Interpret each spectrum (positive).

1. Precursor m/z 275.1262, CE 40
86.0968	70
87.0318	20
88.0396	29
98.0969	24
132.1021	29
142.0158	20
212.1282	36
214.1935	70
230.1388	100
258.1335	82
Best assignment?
Small ions: 132.1021 C6H14NO2+, 98.0969 C6H12N+, 88.0396 C3H6NO2+, 86.0968 C5H12N+. The spectrum may be mixed. It comes off at 3.9 min.

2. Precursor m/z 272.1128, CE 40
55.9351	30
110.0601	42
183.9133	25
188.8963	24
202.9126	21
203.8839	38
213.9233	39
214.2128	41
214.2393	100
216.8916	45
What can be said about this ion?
Precursor loses C6H10O5 to 110.0601. Small ions: 110.0601 C6H8NO+. The spectrum may be mixed. It comes off at 3.9 min.

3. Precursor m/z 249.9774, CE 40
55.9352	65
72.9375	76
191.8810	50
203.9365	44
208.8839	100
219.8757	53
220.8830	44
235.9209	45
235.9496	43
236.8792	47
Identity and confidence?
Reads as inorganic or metal-containing ion. The spectrum may be mixed. It comes off at 4.1 min.

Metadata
Organism: Triticum aestivum
Acquired on: Thermo Q Exactive HF-X Orbitrap
Strain: Zhoumai 22
Extract: 80% methanol
Method: positive polarity, C18
Material: grain
This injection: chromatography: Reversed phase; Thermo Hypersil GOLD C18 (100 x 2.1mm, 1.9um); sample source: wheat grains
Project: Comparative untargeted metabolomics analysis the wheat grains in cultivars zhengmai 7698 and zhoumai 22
